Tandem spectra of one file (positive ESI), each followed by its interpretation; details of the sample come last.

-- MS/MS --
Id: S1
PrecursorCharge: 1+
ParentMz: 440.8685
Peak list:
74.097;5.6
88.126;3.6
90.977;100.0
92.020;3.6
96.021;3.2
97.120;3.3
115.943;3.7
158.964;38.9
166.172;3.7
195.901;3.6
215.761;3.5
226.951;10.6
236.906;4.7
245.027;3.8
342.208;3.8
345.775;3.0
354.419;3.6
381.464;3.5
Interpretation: Reads as inorganic or metal-containing ion. RT = 5.9 min

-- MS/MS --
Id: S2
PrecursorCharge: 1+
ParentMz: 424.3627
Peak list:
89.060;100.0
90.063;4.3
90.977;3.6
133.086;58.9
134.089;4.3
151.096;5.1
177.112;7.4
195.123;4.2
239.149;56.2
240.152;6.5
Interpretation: [M+NH4]+ of C22H46O6; probably Laureth-5, CCCCCCCCCCCCOCCOCCOCCOCCOCCO or a near isomer. Class: Organooxygen compounds. RT = 5.9 min.
Chance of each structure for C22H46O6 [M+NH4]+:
Laureth-5, CCCCCCCCCCCCOCCOCCOCCOCCOCCO 49%
CCCCCCCCCCC(C)OCCOCCOCCOCCOCCO 17%
CCCCCCCCCC(CC)OCCOCCOCCOCCOCCO 9%
CCCCCCCC(CCCC)OCCOCCOCCOCCOCCO 4%
none of these 21%
Assigned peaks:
151.096 = C6H15O4+
195.123 = C8H19O5+
239.149 = C10H23O6+

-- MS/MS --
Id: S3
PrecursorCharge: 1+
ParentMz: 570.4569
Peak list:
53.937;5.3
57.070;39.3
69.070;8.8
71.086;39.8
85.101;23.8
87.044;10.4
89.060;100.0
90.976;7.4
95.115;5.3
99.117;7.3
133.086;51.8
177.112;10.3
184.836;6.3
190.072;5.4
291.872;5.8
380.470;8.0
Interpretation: [M+NH4]+ of C29H60O9; a weak lead is CCCCCCCCCCCCCOCCOCCOCCOCCOCCOCCOCCOCCO or something close to it. Class: Organooxygen compounds. RT = 5.9 min.
Chance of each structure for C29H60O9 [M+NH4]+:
CCCCCCCCCCCCCOCCOCCOCCOCCOCCOCCOCCOCCO 53%
CC(C)CCCCCCCCCCOCCOCCOCCOCCOCCOCCOCCOCCO 5%
CCCCCCCCCCCC(C)OCCOCCOCCOCCOCCOCCOCCOCCO 4%
none of these 38%
Assigned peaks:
57.070 = C4H9+
69.070 = C5H9+
71.086 = C5H11+
85.101 = C6H13+
87.044 = C4H7O2+
89.060 = C4H9O2+
99.117 = C7H15+
133.086 = C6H13O3+
177.112 = C8H17O4+
190.072 = C7H12NO5+

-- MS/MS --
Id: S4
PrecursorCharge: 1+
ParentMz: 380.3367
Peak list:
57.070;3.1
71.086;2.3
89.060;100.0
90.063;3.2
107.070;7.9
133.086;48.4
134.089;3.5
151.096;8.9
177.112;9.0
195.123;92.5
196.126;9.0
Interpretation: [M+NH4]+ of C20H42O5; a weak lead is 3,6,9,12-Tetraoxatetracosan-1-ol, CCCCCCCCCCCCOCCOCCOCCOCCO or something close to it. Class: Organooxygen compounds. RT = 5.9 min.
Chance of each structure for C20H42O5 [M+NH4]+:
3,6,9,12-Tetraoxatetracosan-1-ol, CCCCCCCCCCCCOCCOCCOCCOCCO 69%
2-[2-[2-(2-dodecan-2-yloxyethoxy)ethoxy]ethoxy]ethanol, CCCCCCCCCCC(C)OCCOCCOCCOCCO 9%
2-[2-[2-(2-dodecan-3-yloxyethoxy)ethoxy]ethoxy]ethanol, CCCCCCCCCC(CC)OCCOCCOCCOCCO 6%
none of these 16%
Assigned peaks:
107.070 = C4H11O3+
151.096 = C6H15O4+
195.123 = C8H19O5+

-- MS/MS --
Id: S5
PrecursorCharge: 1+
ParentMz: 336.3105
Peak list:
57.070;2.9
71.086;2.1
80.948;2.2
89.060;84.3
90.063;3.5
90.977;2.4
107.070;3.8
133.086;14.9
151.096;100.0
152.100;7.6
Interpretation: [M+NH4]+ of C18H38O4; probably Triethylene Glycol Monododecyl Ether, CCCCCCCCCCCCOCCOCCOCCO or a near isomer. Class: Organooxygen compounds. RT = 6.0 min.
Chance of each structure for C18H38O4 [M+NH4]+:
Triethylene Glycol Monododecyl Ether, CCCCCCCCCCCCOCCOCCOCCO 78%
2-[2-(2-dodecan-2-yloxyethoxy)ethoxy]ethanol, CCCCCCCCCCC(C)OCCOCCOCCO 5%
2-[2-(2-dodecan-3-yloxyethoxy)ethoxy]ethanol, CCCCCCCCCC(CC)OCCOCCOCCO 4%
none of these 13%
Assigned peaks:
151.096 = C6H15O4+

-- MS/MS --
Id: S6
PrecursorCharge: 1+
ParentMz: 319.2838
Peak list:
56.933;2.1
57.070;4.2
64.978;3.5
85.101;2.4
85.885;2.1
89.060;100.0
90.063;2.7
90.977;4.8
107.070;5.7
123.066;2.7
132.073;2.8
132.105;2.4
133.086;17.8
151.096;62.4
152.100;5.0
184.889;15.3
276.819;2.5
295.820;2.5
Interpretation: [M+H]+ of C18H38O4; probably Triethylene Glycol Monododecyl Ether, CCCCCCCCCCCCOCCOCCOCCO or a near isomer. Class: Organooxygen compounds. RT = 6.0 min.
Chance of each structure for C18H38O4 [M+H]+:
Triethylene Glycol Monododecyl Ether, CCCCCCCCCCCCOCCOCCOCCO 79%
none of these 21%
Assigned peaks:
57.070 = C4H9+
107.070 = C4H11O3+
151.096 = C6H15O4+

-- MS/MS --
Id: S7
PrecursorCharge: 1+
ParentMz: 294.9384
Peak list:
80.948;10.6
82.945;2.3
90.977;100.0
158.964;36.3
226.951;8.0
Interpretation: Reads as inorganic or metal-containing ion. RT = 6.0 min

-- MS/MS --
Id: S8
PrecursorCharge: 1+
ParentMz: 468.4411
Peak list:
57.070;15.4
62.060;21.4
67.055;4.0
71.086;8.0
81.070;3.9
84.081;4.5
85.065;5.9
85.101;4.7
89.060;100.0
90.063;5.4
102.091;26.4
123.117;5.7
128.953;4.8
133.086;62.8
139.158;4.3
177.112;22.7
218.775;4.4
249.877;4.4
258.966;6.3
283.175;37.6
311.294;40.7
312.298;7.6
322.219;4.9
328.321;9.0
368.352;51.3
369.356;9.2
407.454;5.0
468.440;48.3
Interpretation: [M+H]+ of C29H57NO3; a weak lead is CCCCCCCCCCCCCCCCCC(=O)OCCN1C(C)(C)CC(O)CC1(C)C or something close to it. RT = 6.0 min.
Chance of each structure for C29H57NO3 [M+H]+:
CCCCCCCCCCCCCCCCCC(=O)OCCN1C(C)(C)CC(O)CC1(C)C 39%
none of these 61%
Assigned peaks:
57.070 = C4H9+
62.060 = C2H8NO+
67.055 = C5H7+
71.086 = C5H11+
84.081 = C5H10N+
85.065 = C5H9O+
85.101 = C6H13+
102.091 = C5H12NO+
123.117 = C9H15+
311.294 = C20H39O2+
328.321 = C20H42NO2+
368.352 = C23H46NO2+
468.440 = C29H58NO3+ precursor

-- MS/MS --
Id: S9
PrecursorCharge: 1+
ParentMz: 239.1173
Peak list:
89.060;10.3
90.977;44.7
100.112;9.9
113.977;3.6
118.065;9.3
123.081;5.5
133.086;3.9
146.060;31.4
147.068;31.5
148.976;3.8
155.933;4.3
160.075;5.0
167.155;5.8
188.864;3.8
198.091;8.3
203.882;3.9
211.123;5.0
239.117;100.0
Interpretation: Tentative composition C15H15N2O+. The call may need more than this one scan. RT = 6.1 min.
Assigned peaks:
118.065 = C8H8N+
123.081 = C8H11O+
146.060 = C9H8NO+
147.068 = C9H9NO+•
160.075 = C10H10NO+
198.091 = C13H12NO+
211.123 = C14H15N2+
239.117 = C15H15N2O+ precursor

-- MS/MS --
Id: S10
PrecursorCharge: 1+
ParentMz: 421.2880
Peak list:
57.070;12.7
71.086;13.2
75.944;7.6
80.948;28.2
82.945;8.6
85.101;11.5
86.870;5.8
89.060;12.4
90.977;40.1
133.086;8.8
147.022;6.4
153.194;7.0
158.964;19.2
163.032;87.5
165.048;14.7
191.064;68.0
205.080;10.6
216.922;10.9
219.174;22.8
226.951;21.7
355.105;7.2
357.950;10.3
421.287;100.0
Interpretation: Fragments with one fitting formula: 133.086 C6H13O3+, 89.060 C4H9O2+, 85.101 C6H13+, 71.086 C5H11+, 57.070 C4H9+. Formula: undetermined. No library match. RT = 6.1 min

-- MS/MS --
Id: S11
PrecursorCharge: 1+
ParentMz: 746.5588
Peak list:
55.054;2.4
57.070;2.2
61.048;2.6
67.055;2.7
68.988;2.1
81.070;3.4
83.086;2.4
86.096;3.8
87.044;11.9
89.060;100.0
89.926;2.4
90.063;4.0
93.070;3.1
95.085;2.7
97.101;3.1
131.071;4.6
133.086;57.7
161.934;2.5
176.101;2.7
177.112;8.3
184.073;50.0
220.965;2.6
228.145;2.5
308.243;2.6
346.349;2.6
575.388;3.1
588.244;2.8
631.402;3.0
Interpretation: Fragments with one fitting formula: 133.086 C6H13O3+, 89.060 C4H9O2+, 87.044 C4H7O2+. Often a marker: 133.086 (polyethylene glycol unit), 89.060 (polyethylene glycol unit); isomers are possible. Formula: undetermined. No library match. RT = 6.1 min

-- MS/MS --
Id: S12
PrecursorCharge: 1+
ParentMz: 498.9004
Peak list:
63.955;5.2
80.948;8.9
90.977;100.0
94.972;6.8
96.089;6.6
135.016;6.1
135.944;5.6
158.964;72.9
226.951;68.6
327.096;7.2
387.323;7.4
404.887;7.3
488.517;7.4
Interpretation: Probably not a sample metabolite as such: salt cluster ion, C7H3O10F6Na6+. RT = 6.1 min

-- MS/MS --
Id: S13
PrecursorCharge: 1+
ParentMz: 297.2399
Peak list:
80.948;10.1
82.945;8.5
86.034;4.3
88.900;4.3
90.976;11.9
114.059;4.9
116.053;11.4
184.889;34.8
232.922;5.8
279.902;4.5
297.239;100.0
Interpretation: The ion is C16H34NaO3+. This ion alone may not settle the call. RT = 6.1 min

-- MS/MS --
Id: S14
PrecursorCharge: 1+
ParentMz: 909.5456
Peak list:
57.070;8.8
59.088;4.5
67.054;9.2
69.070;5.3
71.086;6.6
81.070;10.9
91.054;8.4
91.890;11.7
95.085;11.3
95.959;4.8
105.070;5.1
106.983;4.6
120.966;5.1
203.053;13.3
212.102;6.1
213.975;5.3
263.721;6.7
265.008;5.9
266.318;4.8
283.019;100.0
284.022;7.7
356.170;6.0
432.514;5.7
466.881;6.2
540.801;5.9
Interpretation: C47H83NaO13P+; most likely C47H83O13P as [M+Na]+. No structure assigned. Class: Glycerophospholipids. RT = 6.1 min.
Assigned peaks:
57.070 = C4H9+
67.054 = C5H7+
69.070 = C5H9+
71.086 = C5H11+
81.070 = C6H9+
91.054 = C7H7+
95.085 = C7H11+
105.070 = C8H9+
203.053 = C6H12NaO6+
265.008 = C6H11NaO8P+
283.019 = C6H13NaO9P+

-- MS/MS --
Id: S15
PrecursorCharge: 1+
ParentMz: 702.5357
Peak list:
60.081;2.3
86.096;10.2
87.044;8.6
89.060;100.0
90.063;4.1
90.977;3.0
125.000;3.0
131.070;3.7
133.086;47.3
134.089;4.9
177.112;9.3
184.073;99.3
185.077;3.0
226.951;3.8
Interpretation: Fragments with one fitting formula: 133.086 C6H13O3+, 89.060 C4H9O2+, 87.044 C4H7O2+, 86.096 C5H12N+. Often a marker: 133.086 (polyethylene glycol unit), 89.060 (polyethylene glycol unit); isomers are possible. Formula: undetermined. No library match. RT = 6.1 min

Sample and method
Species: Mus sp.
MS platform: Q Exactive
Preparation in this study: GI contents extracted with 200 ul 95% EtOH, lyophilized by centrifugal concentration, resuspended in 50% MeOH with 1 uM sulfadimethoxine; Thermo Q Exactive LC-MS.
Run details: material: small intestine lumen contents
Study: Mice GI lumen contents
Tags: Metabolomics, Mice, Mice GI contents
Accession: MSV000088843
